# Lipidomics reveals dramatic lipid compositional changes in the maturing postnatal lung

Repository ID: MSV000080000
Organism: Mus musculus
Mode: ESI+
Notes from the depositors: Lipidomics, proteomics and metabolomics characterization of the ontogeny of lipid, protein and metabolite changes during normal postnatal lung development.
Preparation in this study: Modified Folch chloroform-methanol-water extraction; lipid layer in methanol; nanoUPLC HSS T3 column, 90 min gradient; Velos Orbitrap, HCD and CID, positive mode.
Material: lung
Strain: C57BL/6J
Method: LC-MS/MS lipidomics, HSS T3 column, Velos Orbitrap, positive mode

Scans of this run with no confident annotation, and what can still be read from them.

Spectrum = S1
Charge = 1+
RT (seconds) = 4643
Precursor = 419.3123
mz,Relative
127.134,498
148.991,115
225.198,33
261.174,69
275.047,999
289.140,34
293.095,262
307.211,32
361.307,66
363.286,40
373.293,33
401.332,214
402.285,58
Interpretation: Ion formula C26H43O4+; adduct and structure open. This scan alone may not settle the call. Some main peaks are unassigned, so the spectrum may be mixed.

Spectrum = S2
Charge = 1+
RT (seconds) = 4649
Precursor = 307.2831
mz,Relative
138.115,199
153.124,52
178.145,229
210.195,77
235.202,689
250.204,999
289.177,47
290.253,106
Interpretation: Likely formula C18H34N4 ([M+H]+, ion C18H35N4+). This scan alone may not settle the call.
Peak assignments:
  178.145 C11H18N2+•
  210.195 C12H24N3+ (loss of C6H11N)
  235.202 C14H25N3+•
Chance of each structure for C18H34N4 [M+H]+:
  CC1(C)CC(=NN=C2CC(C)(C)NC(C)(C)C2)CC(C)(C)N1 (0.20)
  CCC1CC(=NN=C2CC(C)(C)NC(C)(C)C2)CC(C)(C)N1 (0.08)
  other (0.72)

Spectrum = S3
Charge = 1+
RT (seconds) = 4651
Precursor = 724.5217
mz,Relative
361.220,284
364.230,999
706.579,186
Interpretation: Ion formula probably C41H75NO7P+. This scan alone may not settle the call.

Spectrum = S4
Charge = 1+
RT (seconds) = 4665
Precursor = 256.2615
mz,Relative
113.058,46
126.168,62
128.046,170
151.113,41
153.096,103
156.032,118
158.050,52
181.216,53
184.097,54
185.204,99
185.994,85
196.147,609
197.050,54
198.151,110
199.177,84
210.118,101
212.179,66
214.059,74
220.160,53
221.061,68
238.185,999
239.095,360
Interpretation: Ion formula probably C16H34NO+. Some main peaks are unassigned, so the spectrum may be mixed.

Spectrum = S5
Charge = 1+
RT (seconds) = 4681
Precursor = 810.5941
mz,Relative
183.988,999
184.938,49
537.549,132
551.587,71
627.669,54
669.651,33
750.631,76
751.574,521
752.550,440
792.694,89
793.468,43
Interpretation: Ion formula probably C46H85NO8P+.

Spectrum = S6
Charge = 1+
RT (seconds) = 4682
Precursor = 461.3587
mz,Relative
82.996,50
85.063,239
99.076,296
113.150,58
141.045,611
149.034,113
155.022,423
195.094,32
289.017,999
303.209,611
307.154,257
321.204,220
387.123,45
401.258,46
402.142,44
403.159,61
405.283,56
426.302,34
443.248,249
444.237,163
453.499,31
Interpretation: Ion formula probably C29H49O4+. This scan alone may not settle the call. Some main peaks are unassigned, so the spectrum may be mixed.

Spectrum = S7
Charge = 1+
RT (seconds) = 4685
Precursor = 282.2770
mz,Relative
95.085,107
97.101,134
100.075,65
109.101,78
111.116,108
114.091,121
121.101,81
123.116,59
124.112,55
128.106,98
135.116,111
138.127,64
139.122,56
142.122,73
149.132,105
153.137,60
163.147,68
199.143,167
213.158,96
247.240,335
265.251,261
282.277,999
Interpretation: A weak lead: FA 18:1 amide, C18H35NO, [M+H]+.
Peak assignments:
  95.085 C7H11+
  97.101 C7H13+
  100.075 C5H10NO+
  109.101 C8H13+
  111.116 C8H15+
  114.091 C6H12NO+
  121.101 C9H13+
  123.116 C9H15+
  124.112 C8H14N+
  128.106 C7H14NO+
  135.116 C10H15+
  138.127 C9H16N+
  142.122 C8H16NO+
  149.132 C11H17+
  247.240 C18H31+ (loss of H2O + NH3)
  265.251 C18H33O+ (loss of NH3)
  282.277 C18H36NO+ precursor

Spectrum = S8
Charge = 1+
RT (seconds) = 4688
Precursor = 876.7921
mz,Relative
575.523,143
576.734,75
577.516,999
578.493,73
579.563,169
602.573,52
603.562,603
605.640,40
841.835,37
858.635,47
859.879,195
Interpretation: Ion formula probably C55H106NO6+.
Peak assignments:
  577.516 C37H69O4+

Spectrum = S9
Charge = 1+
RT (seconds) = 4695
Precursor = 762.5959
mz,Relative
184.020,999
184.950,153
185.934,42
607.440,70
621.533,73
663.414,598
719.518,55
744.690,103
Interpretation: Ion formula probably C42H85NO8P+. This scan alone may not settle the call.

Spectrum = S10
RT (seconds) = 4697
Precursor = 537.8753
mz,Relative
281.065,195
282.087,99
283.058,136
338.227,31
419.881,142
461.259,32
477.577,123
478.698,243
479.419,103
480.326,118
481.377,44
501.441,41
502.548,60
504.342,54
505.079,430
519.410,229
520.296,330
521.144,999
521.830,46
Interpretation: Likely inorganic or metal-containing ion. This scan alone may not settle the call.

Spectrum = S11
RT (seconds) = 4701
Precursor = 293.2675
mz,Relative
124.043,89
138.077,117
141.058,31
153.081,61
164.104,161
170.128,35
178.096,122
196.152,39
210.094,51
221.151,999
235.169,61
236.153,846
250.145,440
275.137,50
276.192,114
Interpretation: Ion formula C17H33N4+; adduct and structure open. This scan alone may not settle the call. Some main peaks are unassigned, so the spectrum may be mixed.

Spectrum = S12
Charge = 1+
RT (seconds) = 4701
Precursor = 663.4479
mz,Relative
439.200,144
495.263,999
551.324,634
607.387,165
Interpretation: Likely Tris(2,4-di-tert-butylphenyl)phosphate, CC(C)(C)c1ccc(OP(=O)(Oc2ccc(C(C)(C)C)cc2C(C)(C)C)Oc2ccc(C(C)(C)C)cc2C(C)(C)C)c(C(C)(C)C)c1 or a close isomer (C42H63O4P, [M+H]+). Class: Organic phosphoric acids and derivatives.
Peak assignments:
  439.200 C26H32O4P+
  495.263 C30H40O4P+
  551.324 C34H48O4P+
  607.387 C38H56O4P+ (loss of C4H8)
Chance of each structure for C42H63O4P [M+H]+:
  Tris(2,4-di-tert-butylphenyl)phosphate, CC(C)(C)c1ccc(OP(=O)(Oc2ccc(C(C)(C)C)cc2C(C)(C)C)Oc2ccc(C(C)(C)C)cc2C(C)(C)C)c(C(C)(C)C)c1 (0.40)
  tris(3,5-ditert-butylphenyl) phosphate, CC(C)(C)c1cc(OP(=O)(Oc2cc(C(C)(C)C)cc(C(C)(C)C)c2)Oc2cc(C(C)(C)C)cc(C(C)(C)C)c2)cc(C(C)(C)C)c1 (0.04)
  other (0.56)

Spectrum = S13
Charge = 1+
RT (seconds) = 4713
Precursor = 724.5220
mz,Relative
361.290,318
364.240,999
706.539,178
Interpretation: Ion formula C41H75NO7P+; adduct and structure open. This scan alone may not settle the call.

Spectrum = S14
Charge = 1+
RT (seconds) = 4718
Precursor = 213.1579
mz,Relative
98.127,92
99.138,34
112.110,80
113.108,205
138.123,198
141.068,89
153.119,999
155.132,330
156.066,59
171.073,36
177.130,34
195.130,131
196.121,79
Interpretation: Ion formula C11H21N2O2+; adduct and structure open. This scan alone may not settle the call. Some main peaks are unassigned, so the spectrum may be mixed.

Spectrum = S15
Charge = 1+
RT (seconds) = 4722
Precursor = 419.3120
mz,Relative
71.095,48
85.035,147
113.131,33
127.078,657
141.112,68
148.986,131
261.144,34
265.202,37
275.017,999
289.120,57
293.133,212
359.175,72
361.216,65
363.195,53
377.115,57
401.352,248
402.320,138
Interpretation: Ion formula C26H43O4+; adduct and structure open. This scan alone may not settle the call. Some main peaks are unassigned, so the spectrum may be mixed.
